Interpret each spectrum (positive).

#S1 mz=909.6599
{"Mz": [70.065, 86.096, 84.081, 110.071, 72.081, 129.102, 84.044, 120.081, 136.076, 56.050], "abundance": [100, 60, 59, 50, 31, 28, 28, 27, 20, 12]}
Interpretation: Small ions: 86.096 C5H12N+, 84.081 C5H10N+, 70.065 C4H8N+. Possible markers: 86.096 (leucine or isoleucine immonium), 84.081 (lysine or pipecolate immonium), 70.065 (proline immonium). Observed at 4.9 min.

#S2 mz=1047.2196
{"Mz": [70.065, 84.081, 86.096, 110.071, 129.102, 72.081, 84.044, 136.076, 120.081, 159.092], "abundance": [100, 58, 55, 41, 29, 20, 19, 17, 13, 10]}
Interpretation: Small ions: 86.096 C5H12N+, 84.081 C5H10N+, 70.065 C4H8N+. Possible markers: 86.096 (leucine or isoleucine immonium), 84.081 (lysine or pipecolate immonium), 70.065 (proline immonium). Observed at 4.9 min.

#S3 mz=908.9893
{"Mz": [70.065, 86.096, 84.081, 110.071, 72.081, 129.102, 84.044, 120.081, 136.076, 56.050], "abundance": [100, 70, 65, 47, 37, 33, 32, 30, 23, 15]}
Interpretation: Small ions: 86.096 C5H12N+, 84.081 C5H10N+, 70.065 C4H8N+. Possible markers: 86.096 (leucine or isoleucine immonium), 84.081 (lysine or pipecolate immonium), 70.065 (proline immonium). Observed at 5.0 min.

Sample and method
Organism or sample type: Mus musculus
MS platform: Q Exactive
Project: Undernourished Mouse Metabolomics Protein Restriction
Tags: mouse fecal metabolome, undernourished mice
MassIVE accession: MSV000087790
